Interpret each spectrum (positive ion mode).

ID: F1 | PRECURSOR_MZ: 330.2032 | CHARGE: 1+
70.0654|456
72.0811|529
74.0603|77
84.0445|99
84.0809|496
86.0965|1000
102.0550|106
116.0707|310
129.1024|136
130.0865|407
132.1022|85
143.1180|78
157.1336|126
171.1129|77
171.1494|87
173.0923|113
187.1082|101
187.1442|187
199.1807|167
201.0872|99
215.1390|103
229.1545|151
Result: Likely formula C15H27N3O5 ([M+H]+, ion C15H28N3O5+). Estimated probability 0.84. It comes off at 78 s.
Peaks:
  229.1545 = C11H21N2O3+
  215.1390 = C10H19N2O3+
  201.0872 = C8H13N2O4+
  199.1807 = C11H23N2O+
  187.1442 = C9H19N2O2+
  187.1082 = C8H15N2O3+
  173.0923 = C7H13N2O3+
  171.1494 = C9H19N2O+
  171.1129 = C8H15N2O2+
  157.1336 = C8H17N2O+
  143.1180 = C7H15N2O+
  132.1022 = C6H14NO2+
  130.0865 = C6H12NO2+
  129.1024 = C6H13N2O+
  116.0707 = C5H10NO2+
  102.0550 = C4H8NO2+
  86.0965 = C5H12N+
  84.0809 = C5H10N+
  84.0445 = C4H6NO+
  74.0603 = C3H8NO+
  72.0811 = C4H10N+
  70.0654 = C4H8N+

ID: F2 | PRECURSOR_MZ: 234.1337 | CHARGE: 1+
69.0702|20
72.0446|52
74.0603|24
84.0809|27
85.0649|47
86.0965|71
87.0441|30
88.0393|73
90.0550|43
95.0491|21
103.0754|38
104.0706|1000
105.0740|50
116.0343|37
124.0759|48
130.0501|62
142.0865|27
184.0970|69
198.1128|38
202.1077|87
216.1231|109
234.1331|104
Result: [M+H]+ of C10H19NO5; best candidate, uncertain: Methyl pantothenate, COC(=O)CCNC(=O)C(O)C(C)(C)CO. Class: Carboxylic acids and derivatives. Estimated probability 0.65. It comes off at 94 s.
Peaks:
  234.1331 = precursor
  216.1231 = C10H18NO4+
  202.1077 = C9H16NO4+
  184.0970 = C9H14NO3+
  130.0501 = C5H8NO3+
  124.0759 = C7H10NO+
  104.0706 = C4H10NO2+
  90.0550 = C3H8NO2+
  88.0393 = C3H6NO2+
  86.0965 = C5H12N+
  85.0649 = C5H9O+
  72.0446 = C3H6NO+
Chance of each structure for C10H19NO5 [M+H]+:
  Methyl pantothenate, COC(=O)CCNC(=O)C(O)C(C)(C)CO 0.65
  none of these 0.35

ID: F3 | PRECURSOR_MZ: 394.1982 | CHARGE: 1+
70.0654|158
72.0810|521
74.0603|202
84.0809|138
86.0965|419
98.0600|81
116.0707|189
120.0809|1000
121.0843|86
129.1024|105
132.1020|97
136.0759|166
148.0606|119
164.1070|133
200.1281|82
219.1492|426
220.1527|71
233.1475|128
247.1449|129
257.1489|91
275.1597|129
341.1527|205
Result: Tentatively Val-Phe-Glu, CC(C)C(N)C(=O)NC(Cc1ccccc1)C(=O)NC(CCC(=O)O)C(=O)O or a related isomer (C19H27N3O6, [M+H]+). Estimated probability 0.53. It comes off at 92 s.
Peaks:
  341.1527 = C19H21N2O4+
  275.1597 = C12H23N2O5+
  257.1489 = C12H21N2O4+
  247.1449 = C14H19N2O2+
  219.1492 = C13H19N2O+
  200.1281 = C10H18NO3+
  164.1070 = C10H14NO+
  148.0606 = C5H10NO4+
  136.0759 = C8H10NO+
  132.1020 = C6H14NO2+
  129.1024 = C6H13N2O+
  120.0809 = C8H10N+
  116.0707 = C5H10NO2+
  98.0600 = C5H8NO+
  86.0965 = C5H12N+
  84.0809 = C5H10N+
  74.0603 = C3H8NO+
  72.0810 = C4H10N+
  70.0654 = C4H8N+
Chance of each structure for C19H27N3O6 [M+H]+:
  Val-Phe-Glu, CC(C)C(N)C(=O)NC(Cc1ccccc1)C(=O)NC(CCC(=O)O)C(=O)O 0.53
  none of these 0.47

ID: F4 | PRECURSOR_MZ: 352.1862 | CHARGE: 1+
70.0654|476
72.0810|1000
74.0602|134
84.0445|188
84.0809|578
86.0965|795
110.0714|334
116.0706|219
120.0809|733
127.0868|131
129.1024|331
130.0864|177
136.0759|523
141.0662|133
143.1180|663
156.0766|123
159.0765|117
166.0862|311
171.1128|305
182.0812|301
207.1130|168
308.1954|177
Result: Tentatively Ala-Val-Tyr, CC(N)C(=O)NC(C(=O)NC(Cc1ccc(O)cc1)C(=O)O)C(C)C or a related isomer (C17H25N3O5, [M+H]+). Estimated probability 0.51. It comes off at 87 s.
Peaks:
  308.1954 = C16H26N3O3+
  207.1130 = C11H15N2O2+
  182.0812 = C9H12NO3+
  171.1128 = C8H15N2O2+
  166.0862 = C9H12NO2+
  159.0765 = C6H11N2O3+
  156.0766 = C6H10N3O2+
  143.1180 = C7H15N2O+
  141.0662 = C6H9N2O2+
  136.0759 = C8H10NO+
  130.0864 = C6H12NO2+
  129.1024 = C6H13N2O+
  127.0868 = C6H11N2O+
  120.0809 = C8H10N+
  116.0706 = C5H10NO2+
  110.0714 = C5H8N3+
  86.0965 = C5H12N+
  84.0809 = C5H10N+
  84.0445 = C4H6NO+
  74.0602 = C3H8NO+
  72.0810 = C4H10N+
  70.0654 = C4H8N+

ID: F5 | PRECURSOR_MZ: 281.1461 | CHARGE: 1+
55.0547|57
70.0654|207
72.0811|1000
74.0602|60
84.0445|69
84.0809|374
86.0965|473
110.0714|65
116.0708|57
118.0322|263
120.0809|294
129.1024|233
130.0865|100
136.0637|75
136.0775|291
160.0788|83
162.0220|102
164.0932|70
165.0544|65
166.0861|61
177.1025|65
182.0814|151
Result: Likely Val-Tyr, CC(C)C(N)C(=O)NC(Cc1ccc(O)cc1)C(=O)O or a close isomer (C14H20N2O4, [M+H]+). Class: Carboxylic acids and derivatives. Estimated probability 0.78. It comes off at 77 s.
Peaks:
  182.0814 = C9H12NO3+
  177.1025 = C10H13N2O+
  166.0861 = C9H12NO2+
  165.0544 = C9H9O3+
  164.0932 = C6H14NO4+
  130.0865 = C6H12NO2+
  129.1024 = C6H13N2O+
  120.0809 = C8H10N+
  116.0708 = C5H10NO2+
  86.0965 = C5H12N+
  84.0809 = C5H10N+
  84.0445 = C4H6NO+
  74.0602 = C3H8NO+
  72.0811 = C4H10N+
  70.0654 = C4H8N+
  55.0547 = C4H7+
Chance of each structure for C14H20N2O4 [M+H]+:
  Val-Tyr, CC(C)C(N)C(=O)NC(Cc1ccc(O)cc1)C(=O)O 0.42
  none of these 0.58

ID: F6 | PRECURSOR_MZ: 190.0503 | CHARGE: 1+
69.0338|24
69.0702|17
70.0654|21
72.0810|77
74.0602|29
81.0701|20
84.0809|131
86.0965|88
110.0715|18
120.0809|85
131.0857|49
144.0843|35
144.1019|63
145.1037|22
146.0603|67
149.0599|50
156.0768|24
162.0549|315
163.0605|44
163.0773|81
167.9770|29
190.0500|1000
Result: Likely formula C10H7NO3 ([M+H]+, ion C10H8NO3+). It comes off at 89 s.

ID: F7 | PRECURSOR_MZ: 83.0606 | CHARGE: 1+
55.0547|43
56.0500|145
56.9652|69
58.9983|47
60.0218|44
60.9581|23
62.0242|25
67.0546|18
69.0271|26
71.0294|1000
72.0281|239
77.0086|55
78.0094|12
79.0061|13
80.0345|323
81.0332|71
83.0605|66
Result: Neutral losses: HCN to 56.0500. Fragments with one fitting formula: 56.0500 C3H6N+. Formula: undetermined. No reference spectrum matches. It comes off at 86 s.

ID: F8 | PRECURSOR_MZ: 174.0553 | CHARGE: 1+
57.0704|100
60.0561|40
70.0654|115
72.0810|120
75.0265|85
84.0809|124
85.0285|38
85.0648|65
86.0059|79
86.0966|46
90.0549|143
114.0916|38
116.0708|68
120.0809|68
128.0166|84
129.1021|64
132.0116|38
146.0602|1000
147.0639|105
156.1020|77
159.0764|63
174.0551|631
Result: Likely formula C10H7NO2 ([M+H]+, ion C10H8NO2+). Estimated probability 0.86. It comes off at 82 s.
Peaks:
  174.0551 = precursor
  146.0602 = C9H8NO+

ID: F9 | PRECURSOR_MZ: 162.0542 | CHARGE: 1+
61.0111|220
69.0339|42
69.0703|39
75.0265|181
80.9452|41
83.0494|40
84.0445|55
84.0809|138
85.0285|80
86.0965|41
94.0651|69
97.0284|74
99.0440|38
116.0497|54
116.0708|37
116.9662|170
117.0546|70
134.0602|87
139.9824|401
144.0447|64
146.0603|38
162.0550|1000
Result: Best ion formula, uncertain: C9H8NO2+. Much of the strong signal is not assigned to this ion. It comes off at 95 s.

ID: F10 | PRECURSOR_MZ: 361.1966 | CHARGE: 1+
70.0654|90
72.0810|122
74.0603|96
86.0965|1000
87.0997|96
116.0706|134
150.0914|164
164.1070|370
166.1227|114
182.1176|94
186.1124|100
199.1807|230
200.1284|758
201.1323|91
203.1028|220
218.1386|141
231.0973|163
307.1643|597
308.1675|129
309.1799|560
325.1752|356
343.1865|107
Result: Likely formula C16H28N2O7 ([M+H]+, ion C16H29N2O7+). Estimated probability 0.82. It comes off at 78 s.
Peaks:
  343.1865 = C16H27N2O6+
  325.1752 = C16H25N2O5+
  307.1643 = C16H23N2O4+
  231.0973 = C9H15N2O5+
  218.1386 = C10H20NO4+
  203.1028 = C8H15N2O4+
  200.1284 = C10H18NO3+
  199.1807 = C11H23N2O+
  186.1124 = C9H16NO3+
  182.1176 = C10H16NO2+
  166.1227 = C10H16NO+
  164.1070 = C10H14NO+
  150.0914 = C9H12NO+
  116.0706 = C5H10NO2+
  86.0965 = C5H12N+
  74.0603 = C3H8NO+
  72.0810 = C4H10N+
  70.0654 = C4H8N+

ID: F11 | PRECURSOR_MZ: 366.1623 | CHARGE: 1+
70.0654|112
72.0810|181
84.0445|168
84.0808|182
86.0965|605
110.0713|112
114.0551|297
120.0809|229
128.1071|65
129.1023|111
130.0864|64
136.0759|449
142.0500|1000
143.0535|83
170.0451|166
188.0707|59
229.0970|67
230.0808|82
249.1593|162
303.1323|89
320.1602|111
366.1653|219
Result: Likely formula C17H23N3O6 ([M+H]+, ion C17H24N3O6+). Estimated probability 0.80. It comes off at 84 s.
Peaks:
  366.1653 = precursor
  320.1602 = C16H22N3O4+
  303.1323 = C16H19N2O4+
  249.1593 = C14H21N2O2+
  230.0808 = C13H12NO3+
  229.0970 = C13H13N2O2+
  188.0707 = C11H10NO2+
  170.0451 = C7H8NO4+
  142.0500 = C6H8NO3+
  136.0759 = C8H10NO+
  130.0864 = C6H12NO2+
  129.1023 = C6H13N2O+
  128.1071 = C7H14NO+
  120.0809 = C8H10N+
  114.0551 = C5H8NO2+
  110.0713 = C5H8N3+
  86.0965 = C5H12N+
  84.0808 = C5H10N+
  84.0445 = C4H6NO+
  72.0810 = C4H10N+
  70.0654 = C4H8N+

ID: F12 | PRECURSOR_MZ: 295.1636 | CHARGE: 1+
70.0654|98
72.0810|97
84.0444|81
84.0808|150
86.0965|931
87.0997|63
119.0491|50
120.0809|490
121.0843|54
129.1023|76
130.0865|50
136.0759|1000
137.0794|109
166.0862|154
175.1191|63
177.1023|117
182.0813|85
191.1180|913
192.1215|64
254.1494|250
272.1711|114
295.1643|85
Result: Likely formula C15H22N2O4 ([M+H]+, ion C15H23N2O4+). Estimated probability 0.77. It comes off at 89 s.
Peaks:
  295.1643 = precursor
  191.1180 = C11H15N2O+
  182.0813 = C9H12NO3+
  177.1023 = C10H13N2O+
  166.0862 = C9H12NO2+
  136.0759 = C8H10NO+
  130.0865 = C6H12NO2+
  129.1023 = C6H13N2O+
  120.0809 = C8H10N+
  119.0491 = C8H7O+
  86.0965 = C5H12N+
  84.0808 = C5H10N+
  84.0444 = C4H6NO+
  72.0810 = C4H10N+
  70.0654 = C4H8N+
Chance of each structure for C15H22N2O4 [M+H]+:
  H-Leu-Tyr-OH, CC(C)CC(N)C(=O)NC(Cc1ccc(O)cc1)C(=O)O 0.10
  none of these 0.90

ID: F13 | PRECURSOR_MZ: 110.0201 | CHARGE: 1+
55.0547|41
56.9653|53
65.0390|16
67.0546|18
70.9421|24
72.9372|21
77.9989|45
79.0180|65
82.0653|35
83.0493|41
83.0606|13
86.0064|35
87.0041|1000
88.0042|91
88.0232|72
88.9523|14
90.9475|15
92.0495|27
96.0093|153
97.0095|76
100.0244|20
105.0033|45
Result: Formula: undetermined. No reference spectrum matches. It comes off at 94 s.

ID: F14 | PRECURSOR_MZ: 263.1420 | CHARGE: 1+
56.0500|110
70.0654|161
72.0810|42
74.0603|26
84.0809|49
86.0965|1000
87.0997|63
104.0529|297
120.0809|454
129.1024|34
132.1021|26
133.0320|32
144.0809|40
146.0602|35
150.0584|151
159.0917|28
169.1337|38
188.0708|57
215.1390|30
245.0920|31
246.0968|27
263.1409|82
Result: Likely formula C11H22N2O3S ([M+H]+, ion C11H23N2O3S+). Class: Carboxylic acids and derivatives. Estimated probability 0.92. It comes off at 78 s.
Peaks:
  263.1409 = precursor
  150.0584 = C5H12NO2S+
  120.0809 = C8H10N+
  104.0529 = C4H10NS+
  86.0965 = C5H12N+
  84.0809 = C5H10N+
  72.0810 = C4H10N+
  70.0654 = C4H8N+
  56.0500 = C3H6N+
Chance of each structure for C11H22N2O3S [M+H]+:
  Leu-met, CSCCC(NC(=O)C(N)CC(C)C)C(=O)O 0.17
  H-Ile-Met-OH, CCC(C)C(N)C(=O)NC(CCSC)C(=O)O 0.07
  none of these 0.76

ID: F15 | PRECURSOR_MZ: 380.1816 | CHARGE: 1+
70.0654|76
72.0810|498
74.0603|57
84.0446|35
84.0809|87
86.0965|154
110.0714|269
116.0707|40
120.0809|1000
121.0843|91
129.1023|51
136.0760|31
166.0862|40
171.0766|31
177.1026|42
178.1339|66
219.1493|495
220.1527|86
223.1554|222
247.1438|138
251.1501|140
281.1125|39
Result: Tentatively Val-Phe-Asp, CC(C)C(N)C(=O)NC(Cc1ccccc1)C(=O)NC(CC(=O)O)C(=O)O or a related isomer (C18H25N3O6, [M+H]+). Class: Polypeptides. Estimated probability 0.70. It comes off at 82 s.
Peaks:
  247.1438 = C14H19N2O2+
  219.1493 = C13H19N2O+
  178.1339 = C10H16N3+
  177.1026 = C10H13N2O+
  166.0862 = C9H12NO2+
  129.1023 = C6H13N2O+
  120.0809 = C8H10N+
  116.0707 = C5H10NO2+
  110.0714 = C5H8N3+
  86.0965 = C5H12N+
  84.0809 = C5H10N+
  74.0603 = C3H8NO+
  72.0810 = C4H10N+
  70.0654 = C4H8N+
Chance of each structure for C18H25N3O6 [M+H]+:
  Val-Phe-Asp, CC(C)C(N)C(=O)NC(Cc1ccccc1)C(=O)NC(CC(=O)O)C(=O)O 0.70
  none of these 0.30

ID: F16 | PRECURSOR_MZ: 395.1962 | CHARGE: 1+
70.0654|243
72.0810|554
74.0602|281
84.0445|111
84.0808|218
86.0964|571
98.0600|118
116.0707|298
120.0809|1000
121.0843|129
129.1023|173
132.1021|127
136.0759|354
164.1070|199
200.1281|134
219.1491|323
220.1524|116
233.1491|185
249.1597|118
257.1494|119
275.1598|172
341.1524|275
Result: Likely formula C18H26N4O6 ([M+H]+, ion C18H27N4O6+). Estimated probability 0.74. It comes off at 91 s.
Peaks:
  275.1598 = C12H23N2O5+
  257.1494 = C12H21N2O4+
  249.1597 = C14H21N2O2+
  233.1491 = C10H21N2O4+
  219.1491 = C13H19N2O+
  200.1281 = C10H18NO3+
  164.1070 = C10H14NO+
  136.0759 = C8H10NO+
  132.1021 = C6H14NO2+
  129.1023 = C6H13N2O+
  120.0809 = C8H10N+
  116.0707 = C5H10NO2+
  98.0600 = C5H8NO+
  86.0964 = C5H12N+
  84.0808 = C5H10N+
  84.0445 = C4H6NO+
  74.0602 = C3H8NO+
  72.0810 = C4H10N+
  70.0654 = C4H8N+

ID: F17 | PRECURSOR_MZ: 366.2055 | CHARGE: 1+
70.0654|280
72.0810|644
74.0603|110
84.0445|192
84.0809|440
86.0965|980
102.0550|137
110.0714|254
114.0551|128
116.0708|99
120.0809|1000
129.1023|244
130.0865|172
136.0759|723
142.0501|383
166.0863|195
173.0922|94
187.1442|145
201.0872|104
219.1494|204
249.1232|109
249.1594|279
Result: Tentatively Leu-Tyr-Ala, CC(C)CC(N)C(=O)NC(Cc1ccc(O)cc1)C(=O)NC(C)C(=O)O or a related isomer (C18H27N3O5, [M+H]+). Estimated probability 0.51. It comes off at 88 s.
Peaks:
  249.1594 = C14H21N2O2+
  249.1232 = C13H17N2O3+
  219.1494 = C13H19N2O+
  201.0872 = C8H13N2O4+
  187.1442 = C9H19N2O2+
  173.0922 = C7H13N2O3+
  166.0863 = C9H12NO2+
  142.0501 = C6H8NO3+
  136.0759 = C8H10NO+
  130.0865 = C6H12NO2+
  129.1023 = C6H13N2O+
  120.0809 = C8H10N+
  116.0708 = C5H10NO2+
  114.0551 = C5H8NO2+
  110.0714 = C5H8N3+
  102.0550 = C4H8NO2+
  86.0965 = C5H12N+
  84.0809 = C5H10N+
  84.0445 = C4H6NO+
  74.0603 = C3H8NO+
  72.0810 = C4H10N+
  70.0654 = C4H8N+
Chance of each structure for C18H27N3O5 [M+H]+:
  Leu-Tyr-Ala, CC(C)CC(N)C(=O)NC(Cc1ccc(O)cc1)C(=O)NC(C)C(=O)O 0.10
  Ile-Tyr-Ala, CCC(C)C(N)C(=O)NC(Cc1ccc(O)cc1)C(=O)NC(C)C(=O)O 0.06
  none of these 0.84

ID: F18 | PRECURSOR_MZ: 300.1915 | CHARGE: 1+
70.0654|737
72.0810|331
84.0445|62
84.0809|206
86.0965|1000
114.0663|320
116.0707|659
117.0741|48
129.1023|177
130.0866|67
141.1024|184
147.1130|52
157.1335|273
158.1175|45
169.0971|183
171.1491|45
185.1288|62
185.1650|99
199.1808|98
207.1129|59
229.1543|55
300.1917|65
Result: Tentatively Ala-Pro-Ile, CCC(C)C(NC(=O)C1CCCN1C(=O)C(C)N)C(=O)O or a related isomer (C14H25N3O4, [M+H]+). Class: Carboxylic acids and derivatives. Estimated probability 0.51. It comes off at 89 s.
Peaks:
  300.1917 = precursor
  229.1543 = C11H21N2O3+
  207.1129 = C11H15N2O2+
  199.1808 = C11H23N2O+
  185.1650 = C10H21N2O+
  185.1288 = C9H17N2O2+
  171.1491 = C9H19N2O+
  169.0971 = C8H13N2O2+
  158.1175 = C8H16NO2+
  157.1335 = C8H17N2O+
  147.1130 = C6H15N2O2+
  141.1024 = C7H13N2O+
  130.0866 = C6H12NO2+
  129.1023 = C6H13N2O+
  116.0707 = C5H10NO2+
  114.0663 = C4H8N3O+
  86.0965 = C5H12N+
  84.0809 = C5H10N+
  84.0445 = C4H6NO+
  72.0810 = C4H10N+
  70.0654 = C4H8N+
Chance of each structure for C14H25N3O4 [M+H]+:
  Ala-Pro-Ile, CCC(C)C(NC(=O)C1CCCN1C(=O)C(C)N)C(=O)O 0.10
  Ala-Pro-Leu, CC(C)CC(NC(=O)C1CCCN1C(=O)C(C)N)C(=O)O 0.05
  none of these 0.85

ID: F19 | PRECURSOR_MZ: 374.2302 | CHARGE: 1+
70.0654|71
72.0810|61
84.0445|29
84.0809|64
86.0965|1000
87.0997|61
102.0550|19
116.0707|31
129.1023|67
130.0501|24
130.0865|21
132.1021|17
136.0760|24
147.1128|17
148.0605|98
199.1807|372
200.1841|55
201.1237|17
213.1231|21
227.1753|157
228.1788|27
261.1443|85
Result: Tentatively Ile-Ile-Glu, CCC(C)C(N)C(=O)NC(C(=O)NC(CCC(=O)O)C(=O)O)C(C)CC or a related isomer (C17H31N3O6, [M+H]+). Estimated probability 0.51. It comes off at 84 s.
Peaks:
  261.1443 = C11H21N2O5+
  227.1753 = C12H23N2O2+
  199.1807 = C11H23N2O+
  148.0605 = C5H10NO4+
  129.1023 = C6H13N2O+
  86.0965 = C5H12N+
  84.0809 = C5H10N+
  72.0810 = C4H10N+
  70.0654 = C4H8N+
Chance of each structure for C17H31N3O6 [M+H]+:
  Ile-Ile-Glu, CCC(C)C(N)C(=O)NC(C(=O)NC(CCC(=O)O)C(=O)O)C(C)CC 0.16
  Leu-Leu-Glu, CC(C)CC(N)C(=O)NC(CC(C)C)C(=O)NC(CCC(=O)O)C(=O)O 0.10
  Ile-Leu-Glu, CCC(C)C(N)C(=O)NC(CC(C)C)C(=O)NC(CCC(=O)O)C(=O)O 0.07
  Leu-Ile-Glu, CCC(C)C(NC(=O)C(N)CC(C)C)C(=O)NC(CCC(=O)O)C(=O)O 0.05
  none of these 0.62

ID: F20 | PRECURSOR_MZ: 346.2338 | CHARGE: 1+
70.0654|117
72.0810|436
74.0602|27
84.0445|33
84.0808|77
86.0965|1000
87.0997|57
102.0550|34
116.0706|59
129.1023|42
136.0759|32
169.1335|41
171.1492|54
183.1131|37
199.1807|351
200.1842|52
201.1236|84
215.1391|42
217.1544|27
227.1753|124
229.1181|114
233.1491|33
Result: Likely formula C16H31N3O5 ([M+H]+, ion C16H32N3O5+). A better scan would help confirm this. Estimated probability 0.82. It comes off at 86 s.
Peaks:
  229.1181 = C10H17N2O4+
  227.1753 = C12H23N2O2+
  215.1391 = C10H19N2O3+
  201.1236 = C9H17N2O3+
  199.1807 = C11H23N2O+
  171.1492 = C9H19N2O+
  169.1335 = C9H17N2O+
  129.1023 = C6H13N2O+
  116.0706 = C5H10NO2+
  86.0965 = C5H12N+
  84.0808 = C5H10N+
  72.0810 = C4H10N+
  70.0654 = C4H8N+

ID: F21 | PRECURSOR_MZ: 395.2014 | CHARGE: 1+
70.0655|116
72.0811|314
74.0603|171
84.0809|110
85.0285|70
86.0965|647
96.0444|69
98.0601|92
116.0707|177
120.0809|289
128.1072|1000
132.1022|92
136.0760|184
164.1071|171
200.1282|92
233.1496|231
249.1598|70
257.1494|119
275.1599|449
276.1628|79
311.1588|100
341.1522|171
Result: Best ion formula, uncertain: C16H31N2O9+. Estimated probability 0.64. It comes off at 80 s.
Peaks:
  311.1588 = C15H23N2O5+
  275.1599 = C12H23N2O5+
  257.1494 = C12H21N2O4+
  249.1598 = C14H21N2O2+
  233.1496 = C10H21N2O4+
  200.1282 = C10H18NO3+
  164.1071 = C10H14NO+
  136.0760 = C8H10NO+
  132.1022 = C6H14NO2+
  128.1072 = C7H14NO+
  120.0809 = C8H10N+
  116.0707 = C5H10NO2+
  98.0601 = C5H8NO+
  96.0444 = C5H6NO+
  86.0965 = C5H12N+
  85.0285 = C4H5O2+
  84.0809 = C5H10N+
  74.0603 = C3H8NO+
  72.0811 = C4H10N+
  70.0655 = C4H8N+

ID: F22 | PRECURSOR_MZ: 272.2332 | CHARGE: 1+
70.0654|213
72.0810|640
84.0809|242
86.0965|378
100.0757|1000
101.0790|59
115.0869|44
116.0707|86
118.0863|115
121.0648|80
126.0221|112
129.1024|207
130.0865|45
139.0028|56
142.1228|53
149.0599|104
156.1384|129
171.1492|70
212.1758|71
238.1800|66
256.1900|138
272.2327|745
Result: Likely formula C14H29N3O2 ([M+H]+, ion C14H30N3O2+). Estimated probability 0.87. It comes off at 81 s.
Peaks:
  272.2327 = precursor
  212.1758 = C11H22N3O+
  171.1492 = C9H19N2O+
  156.1384 = C9H18NO+
  149.0599 = C9H9O2+
  142.1228 = C8H16NO+
  130.0865 = C6H12NO2+
  129.1024 = C6H13N2O+
  121.0648 = C8H9O+
  118.0863 = C5H12NO2+
  116.0707 = C5H10NO2+
  115.0869 = C5H11N2O+
  100.0757 = C5H10NO+
  86.0965 = C5H12N+
  84.0809 = C5H10N+
  72.0810 = C4H10N+
  70.0654 = C4H8N+

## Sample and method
Sample origin: Mus musculus
Instrument: Q-Exactive
Preparation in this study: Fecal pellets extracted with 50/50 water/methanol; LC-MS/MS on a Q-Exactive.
This injection: material: feces; extract: 50/50 water/methanol; genotype: LDLR knockout; medium: high-fat diet
Study: Mouse Fecal Metabolites
